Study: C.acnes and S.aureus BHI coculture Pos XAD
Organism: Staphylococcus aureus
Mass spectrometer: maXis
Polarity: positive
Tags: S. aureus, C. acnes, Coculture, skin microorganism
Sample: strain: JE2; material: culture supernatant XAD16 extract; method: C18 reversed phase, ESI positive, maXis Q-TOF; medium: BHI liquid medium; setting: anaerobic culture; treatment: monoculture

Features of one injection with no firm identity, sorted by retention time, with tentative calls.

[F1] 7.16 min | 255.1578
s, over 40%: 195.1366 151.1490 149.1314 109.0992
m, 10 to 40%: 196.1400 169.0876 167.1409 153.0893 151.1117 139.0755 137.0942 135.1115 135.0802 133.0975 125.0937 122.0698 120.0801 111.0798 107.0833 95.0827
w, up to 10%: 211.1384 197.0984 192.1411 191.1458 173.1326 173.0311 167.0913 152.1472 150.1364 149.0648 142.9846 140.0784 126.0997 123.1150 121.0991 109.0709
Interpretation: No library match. No formula scored well. Precursor loses C2H4O2 to 195.1366, C6H10O4 to 109.0992. Low-mass fragments fit 149.1314 C11H17+, 135.0802 C9H11O+, 123.1150 C9H15+, 120.0801 C8H10N+. Possible markers: 120.0801 (phenylalanine immonium).

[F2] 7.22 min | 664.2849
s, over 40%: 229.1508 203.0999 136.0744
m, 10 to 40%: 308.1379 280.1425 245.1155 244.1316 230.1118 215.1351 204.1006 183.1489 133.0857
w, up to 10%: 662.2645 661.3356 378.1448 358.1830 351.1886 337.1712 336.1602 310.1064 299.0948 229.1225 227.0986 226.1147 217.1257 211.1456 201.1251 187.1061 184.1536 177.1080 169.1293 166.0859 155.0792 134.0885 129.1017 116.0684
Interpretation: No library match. No formula scored well. Low-mass fragments fit 129.1017 C6H13N2O+, 116.0684 C5H10NO2+.

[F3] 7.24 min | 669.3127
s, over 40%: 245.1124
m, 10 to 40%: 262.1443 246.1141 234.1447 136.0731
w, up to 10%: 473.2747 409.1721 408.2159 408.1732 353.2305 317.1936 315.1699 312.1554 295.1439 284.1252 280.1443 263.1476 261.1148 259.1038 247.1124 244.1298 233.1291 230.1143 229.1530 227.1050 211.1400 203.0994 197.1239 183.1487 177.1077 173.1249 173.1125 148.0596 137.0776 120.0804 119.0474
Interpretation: Best ion formula, uncertain: C39H45N2O8+. A better scan would help confirm this.
Peaks: 183.1487: C10H19N2O+ | 229.1530: C11H21N2O3+ | 230.1143: C14H16NO2+ | 244.1298: C15H18NO2+ | 245.1124: C10H17N2O5+ | 262.1443: C18H18N2+•

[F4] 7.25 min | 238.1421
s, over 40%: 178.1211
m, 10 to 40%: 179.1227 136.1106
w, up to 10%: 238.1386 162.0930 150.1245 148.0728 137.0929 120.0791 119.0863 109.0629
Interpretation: Ion C13H20NO3+, likely [M+H]+ of C13H19NO3; structure open.
Peaks: 109.0629: C7H9O+ (C6H11NO2 lost) | 120.0791: C8H10N+ (C5H10O3 lost) | 136.1106: C9H14N+ (C4H6O3 lost) | 178.1211: C11H16NO+ (C2H4O2 lost)

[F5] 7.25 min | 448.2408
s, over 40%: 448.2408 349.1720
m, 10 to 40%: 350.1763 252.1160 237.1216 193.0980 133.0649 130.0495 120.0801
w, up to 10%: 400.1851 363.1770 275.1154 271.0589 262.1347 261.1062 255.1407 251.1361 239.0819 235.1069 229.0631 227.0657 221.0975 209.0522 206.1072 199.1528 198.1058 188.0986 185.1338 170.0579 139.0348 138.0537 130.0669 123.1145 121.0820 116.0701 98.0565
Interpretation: Best ion formula, uncertain: C21H35N3NaO6+. This ion alone may not settle the call.
Peaks: 98.0565: C3H9NNaO+ | 116.0701: C5H10NO2+ | 120.0801: C8H10N+ | 130.0495: C5H8NO3+ | 138.0537: C7H8NO2+ | 170.0579: C11H8NO+ | 188.0986: C5H15N3NaO3+ | 198.1058: C5H16N3O5+ | 209.0522: C7H10N2NaO4+ | 229.0631: C17H9O+ | 252.1160: C8H18N3O6+ (C13H17Na lost) | 262.1347: C8H21N3NaO5+ (C13H14O lost) | 448.2408: C21H35N3NaO6+ precursor

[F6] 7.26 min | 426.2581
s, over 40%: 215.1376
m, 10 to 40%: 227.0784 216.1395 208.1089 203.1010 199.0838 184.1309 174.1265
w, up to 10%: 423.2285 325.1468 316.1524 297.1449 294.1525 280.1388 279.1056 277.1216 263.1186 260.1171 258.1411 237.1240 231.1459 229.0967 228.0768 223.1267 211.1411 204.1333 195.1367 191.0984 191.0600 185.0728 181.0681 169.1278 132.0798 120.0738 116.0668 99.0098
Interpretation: Best ion formula, uncertain: C21H36N3O6+. A better scan would help confirm this.
Peaks: 132.0798: C9H10N+ | 174.1265: C12H16N+ | 181.0681: C6H13O6+ | 184.1309: C10H18NO2+ | 195.1367: C12H19O2+ | 199.0838: C12H11N2O+ | 203.1010: C8H15N2O4+ | 204.1333: C8H18N3O3+ | 208.1089: C15H14N+ | 211.1411: C11H19N2O2+ | 215.1376: C10H19N2O3+ | 223.1267: C8H19N2O5+ | 227.0784: C13H11N2O2+ (C8H25NO4 lost) | 231.1459: C14H19N2O+ (C7H17NO5 lost) | 258.1411: C11H20N3O4+ (C10H16O2 lost) | 297.1449: C19H21O3+ (C2H15N3O3 lost) | 316.1524: C18H22NO4+ (C3H14N2O2 lost)

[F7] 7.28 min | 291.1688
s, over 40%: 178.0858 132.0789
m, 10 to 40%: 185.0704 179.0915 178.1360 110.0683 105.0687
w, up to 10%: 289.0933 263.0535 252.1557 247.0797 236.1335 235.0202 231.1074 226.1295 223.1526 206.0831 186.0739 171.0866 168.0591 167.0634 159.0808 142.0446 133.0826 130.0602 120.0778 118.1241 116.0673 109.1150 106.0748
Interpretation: Ion C16H23N2O3+, likely [M+H]+ of C16H22N2O3; structure open. A better scan would help confirm this.
Peaks: 105.0687: C8H9+ (C8H14N2O3 lost) | 132.0789: C9H10N+ (C7H13NO3 lost) | 178.0858: C10H12NO2+ (C6H11NO lost)

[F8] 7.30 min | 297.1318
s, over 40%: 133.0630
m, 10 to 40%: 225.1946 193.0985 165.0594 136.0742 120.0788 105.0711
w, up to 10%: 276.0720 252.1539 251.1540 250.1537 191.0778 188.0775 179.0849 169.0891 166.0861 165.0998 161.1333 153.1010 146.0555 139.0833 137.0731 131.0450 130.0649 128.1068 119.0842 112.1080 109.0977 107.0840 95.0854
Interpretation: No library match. No formula scored well. Low-mass fragments fit 130.0649 C9H8N+, 128.1068 C7H14NO+, 119.0842 C9H11+, 107.0840 C8H11+.

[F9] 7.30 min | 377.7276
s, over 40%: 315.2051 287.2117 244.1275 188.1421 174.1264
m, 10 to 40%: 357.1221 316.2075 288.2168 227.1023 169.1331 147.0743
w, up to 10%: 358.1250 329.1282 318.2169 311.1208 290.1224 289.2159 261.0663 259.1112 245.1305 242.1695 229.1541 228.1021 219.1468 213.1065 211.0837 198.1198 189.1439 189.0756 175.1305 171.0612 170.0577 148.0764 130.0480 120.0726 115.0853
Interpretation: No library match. No formula scored well. Low-mass fragments fit 174.1264 C12H16N+, 169.1331 C9H17N2O+, 147.0743 C5H11N2O3+.

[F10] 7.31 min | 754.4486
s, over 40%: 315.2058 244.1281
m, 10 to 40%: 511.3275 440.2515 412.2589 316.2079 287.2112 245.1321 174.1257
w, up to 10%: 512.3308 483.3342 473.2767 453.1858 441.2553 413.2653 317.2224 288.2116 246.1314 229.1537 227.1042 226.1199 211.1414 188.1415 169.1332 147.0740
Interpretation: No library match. No formula scored well. Low-mass fragments fit 174.1257 C12H16N+, 147.0740 C5H11N2O3+.

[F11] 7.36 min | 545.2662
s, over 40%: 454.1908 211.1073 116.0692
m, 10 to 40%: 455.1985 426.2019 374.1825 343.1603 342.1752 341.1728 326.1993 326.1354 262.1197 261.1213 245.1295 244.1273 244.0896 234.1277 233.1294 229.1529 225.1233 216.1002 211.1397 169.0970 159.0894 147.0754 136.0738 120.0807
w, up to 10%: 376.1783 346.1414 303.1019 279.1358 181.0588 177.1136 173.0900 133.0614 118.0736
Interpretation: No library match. No formula scored well. Low-mass fragments fit 173.0900 C7H13N2O3+, 120.0807 C8H10N+, 116.0692 C5H10NO2+.

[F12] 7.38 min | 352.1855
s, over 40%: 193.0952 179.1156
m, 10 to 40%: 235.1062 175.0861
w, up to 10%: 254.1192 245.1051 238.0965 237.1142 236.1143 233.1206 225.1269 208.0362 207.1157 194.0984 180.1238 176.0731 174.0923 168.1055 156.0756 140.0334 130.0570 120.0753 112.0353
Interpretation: Best ion formula, uncertain: C17H26N3O5+.
Peaks: 140.0334: C6H6NO3+ | 175.0861: C10H11N2O+ (C7H15NO4 lost) | 179.1156: C10H15N2O+ (C7H11NO4 lost) | 193.0952: C10H13N2O2+ (C7H13NO3 lost) | 235.1062: C12H15N2O3+ (C5H11NO2 lost) | 236.1143: C15H14N3+ (C2H12O5 lost)

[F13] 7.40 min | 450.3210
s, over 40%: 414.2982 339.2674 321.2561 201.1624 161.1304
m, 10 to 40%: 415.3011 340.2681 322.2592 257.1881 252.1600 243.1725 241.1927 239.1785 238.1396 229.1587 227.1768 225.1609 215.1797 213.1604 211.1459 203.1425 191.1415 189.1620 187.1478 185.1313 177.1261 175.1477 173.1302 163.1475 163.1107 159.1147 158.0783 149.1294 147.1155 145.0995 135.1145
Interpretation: [M+H]+ of C26H43NO5; best candidate, uncertain: Glycoursodeoxycholic acid, CC(CCC(=O)NCC(=O)O)C1CCC2C3C(O)CC4CC(O)CCC4(C)C3CCC12C. Likely class: Steroids and steroid derivatives.
Peaks: 135.1145: C10H15+ | 145.0995: C11H13+ | 147.1155: C11H15+ | 159.1147: C12H15+ | 161.1304: C12H17+ | 163.1107: C11H15O+ | 163.1475: C12H19+ | 173.1302: C13H17+ | 175.1477: C13H19+ | 177.1261: C12H17O+ | 185.1313: C14H17+ | 189.1620: C14H21+ | 191.1415: C13H19O+ | 201.1624: C15H21+ | 203.1425: C14H19O+ | 211.1459: C16H19+ | 213.1604: C16H21+ | 225.1609: C17H21+ | 227.1768: C17H23+ | 239.1785: C18H23+ | 241.1927: C18H25+ | 243.1725: C17H23O+ | 257.1881: C18H25O+ (C8H19NO4 lost) | 321.2561: C24H33+ (C2H11NO5 lost) | 339.2674: C24H35O+ (C2H9NO4 lost) | 414.2982: C26H40NO3+ (2 H2O lost)
Candidates for C26H43NO5 [M+H]+, with the chance of each: Glycoursodeoxycholic acid, CC(CCC(=O)NCC(=O)O)C1CCC2C3C(O)CC4CC(O)CCC4(C)C3CCC12C, p=0.53 | glycodeoxycholic acid, CC(CCC(=O)NCC(=O)O)C1CCC2C3CCC4CC(O)CCC4(C)C3CC(O)C12C, p=0.03 | something else, p=0.44

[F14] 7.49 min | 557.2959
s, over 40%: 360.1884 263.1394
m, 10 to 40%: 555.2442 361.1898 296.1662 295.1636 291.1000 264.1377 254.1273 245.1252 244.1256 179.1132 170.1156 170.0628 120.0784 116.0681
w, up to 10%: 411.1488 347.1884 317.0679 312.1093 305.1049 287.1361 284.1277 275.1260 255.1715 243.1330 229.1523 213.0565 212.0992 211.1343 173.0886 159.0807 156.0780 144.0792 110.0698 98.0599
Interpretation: Ion C29H41N4O7+, likely [M+H]+ of C29H40N4O7; structure open. A better scan would help confirm this.
Peaks: 98.0599: C5H8NO+ | 110.0698: C5H8N3+ | 144.0792: C10H10N+ | 170.1156: C9H16NO2+ | 179.1132: C5H15N4O3+ | 229.1523: C11H21N2O3+ | 243.1330: C11H19N2O4+ | 244.1256: C10H18N3O4+ | 245.1252: C14H17N2O2+ | 254.1273: C15H16N3O+ | 255.1715: C18H23O+ | 264.1377: C18H18NO+ | 287.1361: C16H19N2O3+ | 291.1000: C19H15O3+ | 295.1636: C15H23N2O4+ | 347.1884: C14H27N4O6+ | 360.1884: C19H26N3O4+ (C10H15NO3 lost) | 411.1488: C22H23N2O6+ (C7H18N2O lost)

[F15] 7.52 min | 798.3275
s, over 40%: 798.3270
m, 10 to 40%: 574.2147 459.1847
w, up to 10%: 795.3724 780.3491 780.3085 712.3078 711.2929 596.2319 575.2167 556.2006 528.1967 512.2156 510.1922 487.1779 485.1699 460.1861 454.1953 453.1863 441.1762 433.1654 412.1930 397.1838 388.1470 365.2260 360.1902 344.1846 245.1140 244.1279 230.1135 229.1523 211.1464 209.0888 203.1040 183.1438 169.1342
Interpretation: Ion C35H49N7NaO13+, likely [M+Na]+ of C35H49N7O13; structure open. Likely class: Polypeptides. This ion alone may not settle the call.
Peaks: 203.1040: C13H15O2+ | 211.1464: C16H19+ | 229.1523: C11H21N2O3+ | 780.3085: C35H47N7NaO12+ (H2O lost) | 798.3270: C35H49N7NaO13+ precursor

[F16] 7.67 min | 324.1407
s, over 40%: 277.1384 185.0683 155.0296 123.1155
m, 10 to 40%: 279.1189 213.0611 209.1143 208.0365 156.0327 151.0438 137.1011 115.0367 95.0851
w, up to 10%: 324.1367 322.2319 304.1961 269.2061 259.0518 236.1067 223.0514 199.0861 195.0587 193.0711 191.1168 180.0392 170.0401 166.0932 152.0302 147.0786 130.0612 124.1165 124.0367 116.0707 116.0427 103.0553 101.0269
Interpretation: Ion C14H23NNaO6+, likely [M+Na]+ of C14H23NO6; structure open.
Peaks: 95.0851: C7H11+ | 123.1155: C9H15+ | 124.0367: C4H7NNaO2+ | 130.0612: C7H9NNa+ (C7H14O6 lost) | 147.0786: C10H11O+ (C4H12NNaO5 lost) | 152.0302: C5H7NNaO3+ (C9H16O3 lost) | 155.0296: C5H8NaO4+ (C9H15NO2 lost) | 170.0401: C5H9NNaO4+ (C9H14O2 lost) | 213.0611: C9H11NO5+• | 279.1189: C13H20NaO5+ (CH3NO lost) | 324.1367: C14H23NNaO6+ precursor
